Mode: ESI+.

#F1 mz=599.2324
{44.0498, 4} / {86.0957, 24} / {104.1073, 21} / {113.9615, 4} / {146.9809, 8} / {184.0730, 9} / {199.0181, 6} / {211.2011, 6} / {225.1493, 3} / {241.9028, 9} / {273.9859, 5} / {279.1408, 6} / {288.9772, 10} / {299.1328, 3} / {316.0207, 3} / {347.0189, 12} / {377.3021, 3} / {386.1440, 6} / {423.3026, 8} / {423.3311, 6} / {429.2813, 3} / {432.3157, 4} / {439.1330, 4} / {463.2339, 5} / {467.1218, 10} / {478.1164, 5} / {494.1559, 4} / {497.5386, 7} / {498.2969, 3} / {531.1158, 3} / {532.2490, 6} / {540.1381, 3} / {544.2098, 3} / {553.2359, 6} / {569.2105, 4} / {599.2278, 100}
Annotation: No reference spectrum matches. No formula scored well. Small ions: 104.1073 C5H14NO+, 86.0957 C5H12N+, 44.0498 C2H6N+.

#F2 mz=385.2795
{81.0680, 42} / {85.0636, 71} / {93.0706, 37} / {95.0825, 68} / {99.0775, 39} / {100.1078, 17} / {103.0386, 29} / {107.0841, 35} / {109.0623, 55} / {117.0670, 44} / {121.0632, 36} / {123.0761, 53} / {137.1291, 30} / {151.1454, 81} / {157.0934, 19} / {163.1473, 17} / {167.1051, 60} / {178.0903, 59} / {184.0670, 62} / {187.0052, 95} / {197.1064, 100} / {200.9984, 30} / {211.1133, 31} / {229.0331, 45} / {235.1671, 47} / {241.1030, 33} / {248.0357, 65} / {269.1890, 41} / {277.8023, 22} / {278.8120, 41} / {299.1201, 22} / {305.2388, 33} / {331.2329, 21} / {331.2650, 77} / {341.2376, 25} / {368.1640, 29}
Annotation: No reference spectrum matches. No formula scored well. Small ions: 103.0386 C4H7O3+, 93.0706 C7H9+.

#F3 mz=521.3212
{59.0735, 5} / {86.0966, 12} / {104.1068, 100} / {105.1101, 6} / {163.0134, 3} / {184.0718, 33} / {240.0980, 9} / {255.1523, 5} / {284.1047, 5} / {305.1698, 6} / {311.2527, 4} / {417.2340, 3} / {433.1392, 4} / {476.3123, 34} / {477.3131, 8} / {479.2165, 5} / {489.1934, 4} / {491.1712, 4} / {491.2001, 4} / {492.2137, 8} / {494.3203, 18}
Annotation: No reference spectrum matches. No formula scored well. Small ions: 104.1068 C5H14NO+, 86.0966 C5H12N+.

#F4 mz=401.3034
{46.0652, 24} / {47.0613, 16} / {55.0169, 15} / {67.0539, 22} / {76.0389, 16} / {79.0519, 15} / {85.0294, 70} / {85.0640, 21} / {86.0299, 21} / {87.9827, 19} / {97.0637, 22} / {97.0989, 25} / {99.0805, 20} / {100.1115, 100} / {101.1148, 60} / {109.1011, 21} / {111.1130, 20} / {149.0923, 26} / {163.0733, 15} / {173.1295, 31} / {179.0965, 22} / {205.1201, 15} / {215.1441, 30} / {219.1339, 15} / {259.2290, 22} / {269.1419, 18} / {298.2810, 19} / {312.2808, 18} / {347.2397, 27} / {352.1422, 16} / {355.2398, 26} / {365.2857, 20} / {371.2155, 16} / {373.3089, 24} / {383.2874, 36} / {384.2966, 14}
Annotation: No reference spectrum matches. No formula scored well. Mass differences fit CO to 373.3089. Small ions: 109.1011 C8H13+, 100.1115 C6H14N+, 85.0294 C4H5O2+, 76.0389 C2H6NO2+, 67.0539 C5H7+, 55.0169 C3H3O+, 46.0652 C2H8N+.

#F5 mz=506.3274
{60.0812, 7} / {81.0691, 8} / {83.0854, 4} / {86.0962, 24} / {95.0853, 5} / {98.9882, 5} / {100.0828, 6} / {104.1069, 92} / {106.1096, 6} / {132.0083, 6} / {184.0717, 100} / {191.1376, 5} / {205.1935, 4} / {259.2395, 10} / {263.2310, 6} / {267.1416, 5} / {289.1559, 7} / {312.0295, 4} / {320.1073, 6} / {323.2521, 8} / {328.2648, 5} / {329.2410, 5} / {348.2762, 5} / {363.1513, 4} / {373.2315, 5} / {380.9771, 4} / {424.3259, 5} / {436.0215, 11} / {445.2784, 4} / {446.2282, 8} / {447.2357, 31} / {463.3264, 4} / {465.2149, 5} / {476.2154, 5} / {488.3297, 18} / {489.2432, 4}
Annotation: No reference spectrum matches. No formula scored well. Small ions: 104.1069 C5H14NO+, 95.0853 C7H11+, 86.0962 C5H12N+, 60.0812 C3H10N+.

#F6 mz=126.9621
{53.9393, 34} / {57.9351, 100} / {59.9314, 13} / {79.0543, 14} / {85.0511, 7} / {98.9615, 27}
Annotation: Likely inorganic or metal-containing ion.

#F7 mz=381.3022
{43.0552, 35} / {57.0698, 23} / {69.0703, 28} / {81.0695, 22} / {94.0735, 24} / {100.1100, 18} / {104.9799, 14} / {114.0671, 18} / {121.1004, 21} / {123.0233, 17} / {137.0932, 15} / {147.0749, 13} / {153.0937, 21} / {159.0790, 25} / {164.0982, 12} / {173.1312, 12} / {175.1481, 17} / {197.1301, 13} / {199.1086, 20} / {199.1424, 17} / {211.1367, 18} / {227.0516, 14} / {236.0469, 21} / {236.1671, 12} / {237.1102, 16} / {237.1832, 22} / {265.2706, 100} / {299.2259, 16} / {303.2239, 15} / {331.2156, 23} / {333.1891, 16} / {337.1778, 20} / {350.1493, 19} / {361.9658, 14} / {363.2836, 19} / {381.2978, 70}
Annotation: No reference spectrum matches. No formula scored well. Small ions: 81.0695 C6H9+, 69.0703 C5H9+, 57.0698 C4H9+, 43.0552 C3H7+.

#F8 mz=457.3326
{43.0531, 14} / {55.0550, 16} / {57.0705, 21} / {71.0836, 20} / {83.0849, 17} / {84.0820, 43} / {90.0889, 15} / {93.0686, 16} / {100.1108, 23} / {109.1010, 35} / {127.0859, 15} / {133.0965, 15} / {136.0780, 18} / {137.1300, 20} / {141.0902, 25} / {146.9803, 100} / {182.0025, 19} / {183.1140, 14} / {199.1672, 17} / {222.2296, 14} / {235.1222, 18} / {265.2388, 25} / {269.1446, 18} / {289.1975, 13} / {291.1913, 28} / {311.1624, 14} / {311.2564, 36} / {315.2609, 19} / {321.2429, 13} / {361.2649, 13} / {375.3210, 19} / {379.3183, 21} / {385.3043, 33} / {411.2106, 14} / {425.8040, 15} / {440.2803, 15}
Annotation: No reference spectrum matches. No formula scored well. Small ions: 133.0965 C5H13N2O2+, 109.1010 C8H13+, 100.1108 C6H14N+, 83.0849 C6H11+, 57.0705 C4H9+, 55.0550 C4H7+, 43.0531 C3H7+.

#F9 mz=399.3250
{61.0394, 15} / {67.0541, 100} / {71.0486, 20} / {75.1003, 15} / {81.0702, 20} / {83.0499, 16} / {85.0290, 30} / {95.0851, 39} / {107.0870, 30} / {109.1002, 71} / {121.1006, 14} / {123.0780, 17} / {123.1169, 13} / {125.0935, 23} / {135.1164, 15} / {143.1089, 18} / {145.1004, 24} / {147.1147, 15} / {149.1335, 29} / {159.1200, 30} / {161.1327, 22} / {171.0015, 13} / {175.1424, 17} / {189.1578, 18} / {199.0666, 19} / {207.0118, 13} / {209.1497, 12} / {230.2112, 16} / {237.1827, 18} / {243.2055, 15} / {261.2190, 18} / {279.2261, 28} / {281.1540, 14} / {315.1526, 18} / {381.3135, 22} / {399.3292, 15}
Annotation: The ion is C27H43O2+.

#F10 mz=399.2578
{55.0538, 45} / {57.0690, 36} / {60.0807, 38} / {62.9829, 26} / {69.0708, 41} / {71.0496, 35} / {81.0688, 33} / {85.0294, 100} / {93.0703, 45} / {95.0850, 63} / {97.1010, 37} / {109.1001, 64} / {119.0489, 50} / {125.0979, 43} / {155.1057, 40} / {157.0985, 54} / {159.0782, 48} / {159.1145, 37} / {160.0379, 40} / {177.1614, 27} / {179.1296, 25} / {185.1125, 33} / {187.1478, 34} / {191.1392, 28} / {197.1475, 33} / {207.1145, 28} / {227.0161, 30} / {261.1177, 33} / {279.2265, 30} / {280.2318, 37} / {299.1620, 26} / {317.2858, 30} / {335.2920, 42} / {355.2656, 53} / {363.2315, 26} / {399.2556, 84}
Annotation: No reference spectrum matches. No formula scored well. Mass differences fit CO2 to 355.2656. Small ions: 97.1010 C7H13+, 95.0850 C7H11+, 93.0703 C7H9+, 85.0294 C4H5O2+, 69.0708 C5H9+, 60.0807 C3H10N+, 57.0690 C4H9+, 55.0538 C4H7+.

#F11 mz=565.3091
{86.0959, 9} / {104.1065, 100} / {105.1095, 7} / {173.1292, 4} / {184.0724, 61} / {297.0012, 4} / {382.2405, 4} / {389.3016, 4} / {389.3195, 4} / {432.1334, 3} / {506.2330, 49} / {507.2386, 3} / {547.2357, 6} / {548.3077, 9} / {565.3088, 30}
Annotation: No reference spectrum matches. No formula scored well. Mass differences fit C3H9N to 506.2330. Small ions: 104.1065 C5H14NO+, 86.0959 C5H12N+.

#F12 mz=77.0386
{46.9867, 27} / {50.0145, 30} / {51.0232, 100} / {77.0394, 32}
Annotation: Ion formula probably C6H5+.

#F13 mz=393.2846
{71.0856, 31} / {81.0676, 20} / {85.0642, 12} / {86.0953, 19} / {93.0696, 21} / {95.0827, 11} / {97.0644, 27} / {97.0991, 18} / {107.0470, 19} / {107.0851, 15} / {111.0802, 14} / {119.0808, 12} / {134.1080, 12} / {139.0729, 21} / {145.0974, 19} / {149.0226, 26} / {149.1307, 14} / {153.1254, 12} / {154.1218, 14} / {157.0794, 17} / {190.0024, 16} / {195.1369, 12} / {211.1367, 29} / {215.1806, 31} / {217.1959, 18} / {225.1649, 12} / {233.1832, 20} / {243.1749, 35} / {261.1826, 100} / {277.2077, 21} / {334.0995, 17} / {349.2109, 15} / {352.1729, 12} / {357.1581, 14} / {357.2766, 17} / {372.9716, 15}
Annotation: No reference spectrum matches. No formula scored well. Small ions: 119.0808 C4H11N2O2+, 107.0851 C8H11+, 93.0696 C7H9+, 86.0953 C5H12N+, 71.0856 C5H11+.

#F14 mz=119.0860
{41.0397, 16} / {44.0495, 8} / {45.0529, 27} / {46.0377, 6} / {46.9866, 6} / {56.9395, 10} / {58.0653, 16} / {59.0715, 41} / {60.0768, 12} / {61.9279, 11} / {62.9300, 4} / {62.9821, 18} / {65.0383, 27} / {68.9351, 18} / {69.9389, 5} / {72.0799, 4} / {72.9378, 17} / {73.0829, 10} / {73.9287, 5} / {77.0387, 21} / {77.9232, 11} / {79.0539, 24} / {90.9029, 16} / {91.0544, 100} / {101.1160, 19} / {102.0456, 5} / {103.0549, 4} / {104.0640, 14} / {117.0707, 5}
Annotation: The ion is C9H11+. Much of the strong signal is not assigned to this ion.

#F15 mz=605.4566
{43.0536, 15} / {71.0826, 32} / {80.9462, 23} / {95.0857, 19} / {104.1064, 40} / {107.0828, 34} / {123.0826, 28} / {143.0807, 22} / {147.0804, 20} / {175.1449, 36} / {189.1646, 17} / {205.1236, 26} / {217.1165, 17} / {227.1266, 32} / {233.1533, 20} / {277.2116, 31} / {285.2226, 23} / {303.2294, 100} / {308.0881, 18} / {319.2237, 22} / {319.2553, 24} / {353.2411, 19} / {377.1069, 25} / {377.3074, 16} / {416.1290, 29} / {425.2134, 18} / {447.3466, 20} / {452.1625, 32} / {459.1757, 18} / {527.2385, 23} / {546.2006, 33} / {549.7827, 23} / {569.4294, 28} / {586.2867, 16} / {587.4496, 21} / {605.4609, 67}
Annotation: The ion at 303.2294 would be the monomer if this is a proton-bound dimer. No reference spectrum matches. No formula scored well. Small ions: 104.1064 C5H14NO+, 95.0857 C7H11+, 43.0536 C3H7+.

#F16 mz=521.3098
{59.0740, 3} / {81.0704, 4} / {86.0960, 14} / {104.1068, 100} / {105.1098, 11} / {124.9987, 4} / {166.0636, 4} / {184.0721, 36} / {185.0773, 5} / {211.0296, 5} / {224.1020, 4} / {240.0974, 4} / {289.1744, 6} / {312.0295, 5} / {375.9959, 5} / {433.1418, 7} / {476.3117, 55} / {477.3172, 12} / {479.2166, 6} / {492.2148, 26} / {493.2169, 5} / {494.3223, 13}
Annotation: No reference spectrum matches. No formula scored well. Small ions: 104.1068 C5H14NO+, 86.0960 C5H12N+.

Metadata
Organism or sample type: Homo sapiens
Instrument: 6545 Q-TOF LC/MS
Study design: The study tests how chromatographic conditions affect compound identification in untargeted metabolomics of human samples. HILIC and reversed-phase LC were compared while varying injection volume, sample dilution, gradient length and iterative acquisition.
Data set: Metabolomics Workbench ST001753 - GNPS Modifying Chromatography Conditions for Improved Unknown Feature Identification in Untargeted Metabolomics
